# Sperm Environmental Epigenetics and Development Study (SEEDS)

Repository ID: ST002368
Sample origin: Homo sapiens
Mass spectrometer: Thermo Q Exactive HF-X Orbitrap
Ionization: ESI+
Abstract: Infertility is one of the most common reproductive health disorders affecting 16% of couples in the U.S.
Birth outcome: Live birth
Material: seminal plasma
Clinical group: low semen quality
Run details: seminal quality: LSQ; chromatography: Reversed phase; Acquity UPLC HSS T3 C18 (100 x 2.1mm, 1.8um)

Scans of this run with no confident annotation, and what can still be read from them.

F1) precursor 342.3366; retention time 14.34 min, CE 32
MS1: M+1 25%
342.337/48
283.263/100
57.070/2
Tentatively hexadecanoylcholine, CCCCCCCCCCCCCCCC(=O)OCC[N+](C)(C)C or a related isomer (C21H44NO2, [M]+). Class: Organonitrogen compounds. (p = 0.52).
Fragment ions: 342.337 C21H44NO2+ (precursor); 283.263 C18H35O2+ loss of C3H9N
Candidates for C21H44NO2 [M]+, with the chance of each: hexadecanoylcholine, CCCCCCCCCCCCCCCC(=O)OCC[N+](C)(C)C (0.41); none of these (0.59)

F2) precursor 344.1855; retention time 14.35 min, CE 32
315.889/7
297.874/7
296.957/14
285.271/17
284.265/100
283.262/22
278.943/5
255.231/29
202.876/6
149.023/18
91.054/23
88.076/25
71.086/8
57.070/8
Tentative composition C20H26NO4+. The spectrum may be mixed.

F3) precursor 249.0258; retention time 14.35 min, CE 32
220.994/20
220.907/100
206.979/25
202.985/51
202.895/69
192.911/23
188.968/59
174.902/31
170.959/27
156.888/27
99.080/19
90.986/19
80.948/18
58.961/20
Reads as inorganic or metal-containing ion. (p = 0.80) The spectrum may be mixed.

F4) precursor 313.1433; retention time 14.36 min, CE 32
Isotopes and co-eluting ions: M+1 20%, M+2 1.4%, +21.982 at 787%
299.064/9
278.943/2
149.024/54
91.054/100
[M+H]+ of C19H20O4; probably Benzyl butyl phthalate, CCCCOC(=O)c1ccccc1C(=O)OCc1ccccc1 or a near isomer. (p = 0.73).
Fragment ions: 149.024 C8H5O3+; 91.054 C7H7+
Candidates for C19H20O4 [M+H]+, with the chance of each: Benzyl butyl phthalate, CCCCOC(=O)c1ccccc1C(=O)OCc1ccccc1 (0.73); none of these (0.27)

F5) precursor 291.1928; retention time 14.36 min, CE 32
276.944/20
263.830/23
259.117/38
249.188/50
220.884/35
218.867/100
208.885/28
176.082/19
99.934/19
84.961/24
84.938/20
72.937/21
The ion is C16H28NaO3+. This ion alone may not settle the call. The spectrum may be mixed.

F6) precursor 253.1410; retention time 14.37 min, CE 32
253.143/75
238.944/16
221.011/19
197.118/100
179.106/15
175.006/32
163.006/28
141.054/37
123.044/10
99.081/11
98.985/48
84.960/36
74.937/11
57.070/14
Tentative composition C12H22NaO4+. The call may need more than this one scan. (p = 0.63) The spectrum may be mixed.
Fragment ions: 253.143 C12H22NaO4+ (precursor); 197.118 C11H17O3+ loss of CH5NaO; 179.106 C11H15O2+ loss of CH7NaO2; 141.054 C7H9O3+; 123.044 C7H7O2+; 99.081 C6H11O+; 57.070 C4H9+

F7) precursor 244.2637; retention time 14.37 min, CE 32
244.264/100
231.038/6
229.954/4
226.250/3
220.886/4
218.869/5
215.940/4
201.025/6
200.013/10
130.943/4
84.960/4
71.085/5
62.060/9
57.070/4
Likely formula C15H33NO ([M+H]+, ion C15H34NO+). The spectrum may be mixed.

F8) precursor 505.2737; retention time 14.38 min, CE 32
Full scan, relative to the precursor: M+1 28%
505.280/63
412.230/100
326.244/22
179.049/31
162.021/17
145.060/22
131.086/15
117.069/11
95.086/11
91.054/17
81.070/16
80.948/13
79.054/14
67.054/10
Fragments with one fitting formula: 145.060 C5H9N2O3+, 131.086 C10H11+, 95.086 C7H11+, 91.054 C7H7+, 81.070 C6H9+, 79.054 C6H7+, 67.054 C5H7+. Ranked ion formulas (unconfirmed): C27H41N2O5S+, score 0.14. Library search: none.

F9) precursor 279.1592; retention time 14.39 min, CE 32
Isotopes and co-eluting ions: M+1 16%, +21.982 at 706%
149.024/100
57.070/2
Tentatively Dibutyl phthalate, CCCCOC(=O)c1ccccc1C(=O)OCCCC or a related isomer (C16H22O4, [M+H]+). (p = 0.52).
Fragment ions: 149.024 C8H5O3+
Candidates for C16H22O4 [M+H]+, with the chance of each: Dibutyl phthalate, CCCCOC(=O)c1ccccc1C(=O)OCCCC (0.47); Diisobutyl phthalate, CC(C)COC(=O)c1ccccc1C(=O)OCC(C)C (0.09); Octyl hydrogen phthalate, CCCCCCCCOC(=O)c1ccccc1C(=O)O (0.06); Butyl isobutyl phthalate, CCCCOC(=O)c1ccccc1C(=O)OCC(C)C (0.05); none of these (0.33)

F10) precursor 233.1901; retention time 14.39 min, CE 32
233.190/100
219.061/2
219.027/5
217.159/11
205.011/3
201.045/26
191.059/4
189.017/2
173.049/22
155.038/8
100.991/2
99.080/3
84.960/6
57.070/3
Fragments with one fitting formula: 99.080 C6H11O+, 57.070 C4H9+. Formula: undetermined. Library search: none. The spectrum may be mixed.

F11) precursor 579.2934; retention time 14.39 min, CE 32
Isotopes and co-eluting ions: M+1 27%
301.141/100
Tentative composition C32H44NaO8+. A better scan would help confirm this. (p = 0.88).
Fragment ions: 301.141 C16H22NaO4+

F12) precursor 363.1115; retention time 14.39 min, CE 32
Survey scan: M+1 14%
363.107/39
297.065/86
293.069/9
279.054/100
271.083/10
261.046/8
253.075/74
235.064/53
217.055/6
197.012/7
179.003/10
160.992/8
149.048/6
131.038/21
Reads as metal adduct ion. (p = 0.61)

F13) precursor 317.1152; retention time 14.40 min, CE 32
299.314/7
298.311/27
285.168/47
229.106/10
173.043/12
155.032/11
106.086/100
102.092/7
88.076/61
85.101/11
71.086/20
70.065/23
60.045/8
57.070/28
Fragments with one fitting formula: 106.086 C4H12NO2+, 102.092 C5H12NO+, 88.076 C4H10NO+, 85.101 C6H13+, 71.086 C5H11+, 70.065 C4H8N+, 60.045 C2H6NO+, 57.070 C4H9+. Formula: undetermined. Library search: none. The spectrum may be mixed.

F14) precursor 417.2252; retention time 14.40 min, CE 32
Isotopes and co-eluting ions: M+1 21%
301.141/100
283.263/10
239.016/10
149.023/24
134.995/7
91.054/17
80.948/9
Likely formula C22H34O6 ([M+Na]+, ion C22H34NaO6+). (p = 0.76).
Fragment ions: 301.141 C16H22NaO4+; 149.023 C8H5O3+; 91.054 C7H7+

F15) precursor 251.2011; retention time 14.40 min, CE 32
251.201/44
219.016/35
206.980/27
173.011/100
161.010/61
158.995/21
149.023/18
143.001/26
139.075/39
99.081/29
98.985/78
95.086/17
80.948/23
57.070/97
Fragments with one fitting formula: 99.081 C6H11O+, 95.086 C7H11+, 57.070 C4H9+. Formula: undetermined. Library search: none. The spectrum may be mixed.

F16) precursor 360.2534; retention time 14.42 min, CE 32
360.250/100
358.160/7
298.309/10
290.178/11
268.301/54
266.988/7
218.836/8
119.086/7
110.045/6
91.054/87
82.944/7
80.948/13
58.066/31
Fragments with one fitting formula: 119.086 C9H11+, 91.054 C7H7+, 58.066 C3H8N+. Formula: undetermined. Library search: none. The spectrum may be mixed.

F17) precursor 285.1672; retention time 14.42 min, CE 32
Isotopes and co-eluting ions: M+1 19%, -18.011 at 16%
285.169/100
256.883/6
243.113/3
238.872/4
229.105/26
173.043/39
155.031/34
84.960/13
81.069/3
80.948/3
Mass differences fit C4H8 to 229.105. Fragments with one fitting formula: 81.069 C6H9+. Ranked ion formulas (unconfirmed): C13H26NaO5+, score 0.15. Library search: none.

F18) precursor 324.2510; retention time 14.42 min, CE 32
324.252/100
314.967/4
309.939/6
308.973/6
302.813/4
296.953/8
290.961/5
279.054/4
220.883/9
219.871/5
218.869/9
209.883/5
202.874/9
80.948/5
The ion is C17H35NNaO3+. This ion alone may not settle the call. The spectrum may be mixed.

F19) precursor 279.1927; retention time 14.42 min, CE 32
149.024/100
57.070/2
The ion is C15H28NaO3+. This ion alone may not settle the call. The spectrum may be mixed.

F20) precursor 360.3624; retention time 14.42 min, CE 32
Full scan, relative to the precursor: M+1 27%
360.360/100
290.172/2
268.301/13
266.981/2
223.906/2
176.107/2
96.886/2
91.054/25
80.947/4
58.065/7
Ranked ion formulas (unconfirmed): C25H46N+, score 0.88. Assuming C25H46N+: fragment formulas: 268.301 C18H38N+, 91.054 C7H7+, 58.065 C3H8N+. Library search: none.

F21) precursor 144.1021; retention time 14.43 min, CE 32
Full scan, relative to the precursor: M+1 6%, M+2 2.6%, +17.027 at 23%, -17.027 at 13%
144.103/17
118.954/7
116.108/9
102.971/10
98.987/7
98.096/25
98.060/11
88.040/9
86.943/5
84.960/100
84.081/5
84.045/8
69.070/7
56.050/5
The ion is C7H14NO2+. Much of the strong signal is not assigned to this ion.

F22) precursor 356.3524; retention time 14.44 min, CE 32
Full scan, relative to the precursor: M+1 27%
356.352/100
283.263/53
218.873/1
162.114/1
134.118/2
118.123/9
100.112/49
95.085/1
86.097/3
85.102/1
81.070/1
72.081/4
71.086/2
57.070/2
[M+H]+ of C22H45NO2; probably 2-(diethylamino)ethyl hexadecanoate, CCCCCCCCCCCCCCCC(=O)OCCN(CC)CC or a near isomer. (p = 0.74).
Fragment ions: 356.352 C22H46NO2+ (precursor); 283.263 C18H35O2+ loss of C4H11N; 118.123 C6H16NO+; 100.112 C6H14N+; 86.097 C5H12N+; 72.081 C4H10N+; 57.070 C4H9+
Candidates for C22H45NO2 [M+H]+, with the chance of each: 2-(diethylamino)ethyl hexadecanoate, CCCCCCCCCCCCCCCC(=O)OCCN(CC)CC (0.74); none of these (0.26)

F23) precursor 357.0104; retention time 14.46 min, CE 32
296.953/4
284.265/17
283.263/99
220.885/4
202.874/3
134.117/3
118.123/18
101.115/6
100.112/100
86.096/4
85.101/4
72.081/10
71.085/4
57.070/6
Reads as inorganic or metal-containing ion. A better scan would help confirm this. (p = 0.78) The spectrum may be mixed.

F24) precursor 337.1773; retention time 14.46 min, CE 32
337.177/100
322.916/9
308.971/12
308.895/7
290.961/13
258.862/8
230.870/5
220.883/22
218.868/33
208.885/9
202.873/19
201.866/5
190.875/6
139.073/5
Tentative composition C17H30KO4+. This ion alone may not settle the call. The spectrum may be mixed.

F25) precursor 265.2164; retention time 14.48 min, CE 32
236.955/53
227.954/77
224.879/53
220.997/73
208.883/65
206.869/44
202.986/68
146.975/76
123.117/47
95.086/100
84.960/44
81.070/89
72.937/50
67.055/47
Tentative composition C17H29O2+. Much of the strong signal is not assigned to this ion. The spectrum may be mixed.

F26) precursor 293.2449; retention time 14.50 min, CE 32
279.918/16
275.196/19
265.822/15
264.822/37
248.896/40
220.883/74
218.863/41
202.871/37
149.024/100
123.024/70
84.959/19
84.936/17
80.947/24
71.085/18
Reads as inorganic or metal-containing ion. A better scan would help confirm this. (p = 0.78) The spectrum may be mixed.

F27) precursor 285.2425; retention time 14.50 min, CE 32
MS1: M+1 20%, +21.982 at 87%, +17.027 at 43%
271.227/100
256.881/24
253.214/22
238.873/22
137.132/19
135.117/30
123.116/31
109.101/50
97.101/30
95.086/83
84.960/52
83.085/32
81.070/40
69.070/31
Likely formula C17H32O3 ([M+H]+, ion C17H33O3+). (p = 0.87).
Fragment ions: 271.227 C16H31O3+ loss of CH2; 137.132 C10H17+; 135.117 C10H15+; 123.116 C9H15+; 109.101 C8H13+; 97.101 C7H13+; 95.086 C7H11+; 83.085 C6H11+; 81.070 C6H9+; 69.070 C5H9+

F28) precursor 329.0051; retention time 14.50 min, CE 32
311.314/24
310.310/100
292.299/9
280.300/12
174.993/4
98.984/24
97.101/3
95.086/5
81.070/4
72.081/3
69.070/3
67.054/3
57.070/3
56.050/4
Reads as inorganic or metal-containing ion. A better scan would help confirm this. (p = 0.78) The spectrum may be mixed.

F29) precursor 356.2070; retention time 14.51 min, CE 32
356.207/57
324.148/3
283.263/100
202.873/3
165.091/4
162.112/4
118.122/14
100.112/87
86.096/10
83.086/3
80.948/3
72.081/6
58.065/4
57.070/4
Fragments with one fitting formula: 118.122 C6H16NO+, 100.112 C6H14N+, 86.096 C5H12N+, 72.081 C4H10N+. Formula: undetermined. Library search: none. The spectrum may be mixed.
